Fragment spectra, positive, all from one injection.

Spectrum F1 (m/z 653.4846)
89.0595 = 8% C4H9O2+; 133.0855 = 4% C6H13O3+; 177.1123 = 5% C8H17O4+; 184.0733 = 3%
283.2637 = 100% C18H35O2+; 284.2657 = 18%; 285.2710 = 4%; 650.4304 = 4%
650.4620 = 4%; 653.4823 = 11% precursor
What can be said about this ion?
[M+H]+ of C34H68O11; a weak lead is CCCCCCCCCCCCCCCC(=O)OCCOCCOCCOCCOCCOCCOCCOCCOCCO or something close to it. Elutes at 440 s.
Possible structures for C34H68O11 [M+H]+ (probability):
  CCCCCCCCCCCCCCCC(=O)OCCOCCOCCOCCOCCOCCOCCOCCOCCO, p=63%
  other, p=37%

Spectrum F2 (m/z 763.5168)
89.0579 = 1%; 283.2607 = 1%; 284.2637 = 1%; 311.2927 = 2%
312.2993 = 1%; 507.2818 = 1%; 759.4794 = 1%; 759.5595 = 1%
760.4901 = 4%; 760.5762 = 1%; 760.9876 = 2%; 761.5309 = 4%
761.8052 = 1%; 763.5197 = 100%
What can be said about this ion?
Ion formula probably C38H76NaO13+. This ion alone may not settle the call. Elutes at 440 s.

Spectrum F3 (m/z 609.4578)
89.0592 = 6% C4H9O2+; 133.0857 = 7% C6H13O3+; 177.1132 = 3%; 283.2633 = 100% C18H35O2+
284.2681 = 20%; 606.4010 = 5%; 609.4527 = 7% precursor
Best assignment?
Likely CCCCCCCCCCCCCCCC(=O)OCCOCCOCCOCCOCCOCCOCCOCCO or a close isomer (C32H64O10, [M+H]+). Class: Fatty Acyls. Elutes at 441 s.
Possible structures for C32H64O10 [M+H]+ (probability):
  CCCCCCCCCCCCCCCC(=O)OCCOCCOCCOCCOCCOCCOCCOCCO, p=73%
  other, p=27%

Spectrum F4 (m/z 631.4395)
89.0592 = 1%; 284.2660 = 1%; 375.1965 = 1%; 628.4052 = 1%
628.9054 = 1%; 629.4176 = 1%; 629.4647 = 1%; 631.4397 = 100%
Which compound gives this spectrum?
Ion formula probably C32H64NaO10+. A better scan would help confirm this. Elutes at 440 s.

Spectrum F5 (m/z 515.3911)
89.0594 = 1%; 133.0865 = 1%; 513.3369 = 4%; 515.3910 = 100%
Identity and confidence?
Ion formula probably C27H56NaO7+. A better scan would help confirm this. Elutes at 439 s.

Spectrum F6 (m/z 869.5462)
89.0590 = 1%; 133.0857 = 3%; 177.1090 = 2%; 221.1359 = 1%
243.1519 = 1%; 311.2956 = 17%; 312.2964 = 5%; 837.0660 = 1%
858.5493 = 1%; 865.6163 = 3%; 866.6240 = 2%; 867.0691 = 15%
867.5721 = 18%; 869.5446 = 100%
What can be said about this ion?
Low-mass fragments fit 133.0857 C6H13O3+, 89.0590 C4H9O2+. Possible markers: 133.0857 (polyethylene glycol unit). Elutes at 449 s.

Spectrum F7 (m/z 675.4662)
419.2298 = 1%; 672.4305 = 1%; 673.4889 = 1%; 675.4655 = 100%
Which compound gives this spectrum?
Ion formula probably C34H68NaO11+. A better scan would help confirm this. Elutes at 440 s.

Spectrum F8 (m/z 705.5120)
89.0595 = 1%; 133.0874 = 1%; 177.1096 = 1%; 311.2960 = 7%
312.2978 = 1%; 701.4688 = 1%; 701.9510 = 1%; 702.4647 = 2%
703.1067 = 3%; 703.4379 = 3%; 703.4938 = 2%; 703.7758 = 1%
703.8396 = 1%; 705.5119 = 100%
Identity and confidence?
Low-mass fragments fit 89.0595 C4H9O2+. Possible markers: 89.0595 (polyethylene glycol unit). Elutes at 442 s.
